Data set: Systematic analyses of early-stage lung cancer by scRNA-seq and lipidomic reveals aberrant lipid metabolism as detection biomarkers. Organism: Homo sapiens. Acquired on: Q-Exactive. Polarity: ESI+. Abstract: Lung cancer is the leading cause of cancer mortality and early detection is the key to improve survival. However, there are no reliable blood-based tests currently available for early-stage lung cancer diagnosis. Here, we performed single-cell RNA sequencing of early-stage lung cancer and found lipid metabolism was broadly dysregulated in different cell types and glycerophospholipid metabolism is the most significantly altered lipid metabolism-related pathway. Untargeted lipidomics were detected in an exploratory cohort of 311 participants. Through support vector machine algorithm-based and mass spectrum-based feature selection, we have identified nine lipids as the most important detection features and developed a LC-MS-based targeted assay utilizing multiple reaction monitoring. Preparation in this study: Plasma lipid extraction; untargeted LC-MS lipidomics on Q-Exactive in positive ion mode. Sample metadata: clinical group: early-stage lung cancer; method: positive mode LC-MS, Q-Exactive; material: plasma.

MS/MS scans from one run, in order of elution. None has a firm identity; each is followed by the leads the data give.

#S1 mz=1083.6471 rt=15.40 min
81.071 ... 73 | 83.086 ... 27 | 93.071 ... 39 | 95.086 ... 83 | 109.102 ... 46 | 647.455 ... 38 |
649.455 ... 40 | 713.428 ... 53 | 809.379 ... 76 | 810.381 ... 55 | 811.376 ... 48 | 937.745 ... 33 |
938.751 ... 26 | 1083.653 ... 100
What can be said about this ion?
By mass alone: 109.102 C8H13+, 95.086 C7H11+, 93.071 C7H9+, 83.086 C6H11+, 81.071 C6H9+. No formula scored well. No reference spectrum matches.

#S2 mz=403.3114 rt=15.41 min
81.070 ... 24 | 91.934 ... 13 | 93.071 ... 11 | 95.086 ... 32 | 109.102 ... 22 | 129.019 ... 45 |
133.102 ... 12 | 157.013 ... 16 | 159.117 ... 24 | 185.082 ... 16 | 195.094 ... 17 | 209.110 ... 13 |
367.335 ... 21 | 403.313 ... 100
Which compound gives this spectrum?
Losses from the precursor: HCl to 367.335. By mass alone: 133.102 C10H13+, 109.102 C8H13+, 95.086 C7H11+, 93.071 C7H9+, 81.070 C6H9+. No formula scored well. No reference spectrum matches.

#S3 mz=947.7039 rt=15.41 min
67.055 ... 20 <C5H7+> | 69.071 ... 4 <C5H9+> | 74.097 ... 33 | 79.055 ... 13 <C6H7+> | 81.071 ... 20 <C6H9+> | 85.102 ... 9 <C6H13+> |
91.055 ... 11 <C7H7+> | 91.931 ... 12 | 93.071 ... 12 <C7H9+> | 95.086 ... 22 <C7H11+> | 102.128 ... 56 | 105.070 ... 4 <C8H9+> |
146.982 ... 4 | 947.712 ... 100 <precursor>
Annotation?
The ion is C61H96NaO6+. Class: Glycerolipids. This ion alone may not settle the call. (p = 0.94)

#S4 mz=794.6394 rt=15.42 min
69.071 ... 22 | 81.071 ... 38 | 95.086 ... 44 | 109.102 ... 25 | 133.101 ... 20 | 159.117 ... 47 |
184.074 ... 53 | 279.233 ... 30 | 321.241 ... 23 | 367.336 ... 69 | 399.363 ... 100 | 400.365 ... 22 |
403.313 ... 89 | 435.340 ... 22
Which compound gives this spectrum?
By mass alone: 109.102 C8H13+, 95.086 C7H11+, 81.071 C6H9+, 69.071 C5H9+. No formula scored well. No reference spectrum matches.

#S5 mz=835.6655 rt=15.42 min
59.061 ... 100 <C2H7N2+> | 69.071 ... 4 <C5H9+> | 81.071 ... 8 <C6H9+> | 83.086 ... 5 <C6H11+> | 86.097 ... 8 <C5H12N+> | 88.113 ... 8 <C5H14N+> |
91.931 ... 5 | 95.086 ... 8 <C7H11+> | 159.117 ... 8 <C12H15+> | 184.073 ... 17 | 367.336 ... 13 | 399.362 ... 11 |
400.366 ... 6 | 652.599 ... 4
Annotation?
Probably SM 42:2;O2, C47H93N2O6P, as [M+Na]+. This ion alone may not settle the call. (p = 0.86)

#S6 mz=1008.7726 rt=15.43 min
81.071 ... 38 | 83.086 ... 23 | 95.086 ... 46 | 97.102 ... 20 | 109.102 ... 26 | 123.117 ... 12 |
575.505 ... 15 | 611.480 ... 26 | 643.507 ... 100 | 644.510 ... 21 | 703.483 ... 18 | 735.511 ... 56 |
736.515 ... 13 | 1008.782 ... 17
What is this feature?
By mass alone: 109.102 C8H13+, 97.102 C7H13+, 95.086 C7H11+, 83.086 C6H11+, 81.071 C6H9+. No formula scored well. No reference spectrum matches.

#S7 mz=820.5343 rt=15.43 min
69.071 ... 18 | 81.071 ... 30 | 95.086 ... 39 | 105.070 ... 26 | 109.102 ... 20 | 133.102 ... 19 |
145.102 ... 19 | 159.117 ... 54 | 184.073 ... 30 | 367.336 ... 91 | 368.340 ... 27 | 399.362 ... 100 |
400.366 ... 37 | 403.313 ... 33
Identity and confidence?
By mass alone: 145.102 C11H13+, 133.102 C10H13+, 109.102 C8H13+, 105.070 C8H9+, 95.086 C7H11+, 81.071 C6H9+, 69.071 C5H9+. No formula scored well. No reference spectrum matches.

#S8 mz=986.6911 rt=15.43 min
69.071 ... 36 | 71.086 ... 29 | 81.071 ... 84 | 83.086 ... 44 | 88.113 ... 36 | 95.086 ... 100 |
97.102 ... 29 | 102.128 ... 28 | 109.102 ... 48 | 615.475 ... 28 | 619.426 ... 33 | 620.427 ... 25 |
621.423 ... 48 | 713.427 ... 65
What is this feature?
By mass alone: 109.102 C8H13+, 102.128 C6H16N+, 97.102 C7H13+, 95.086 C7H11+, 88.113 C5H14N+, 83.086 C6H11+, 81.071 C6H9+, 71.086 C5H11+, 69.071 C5H9+. No formula scored well. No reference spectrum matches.
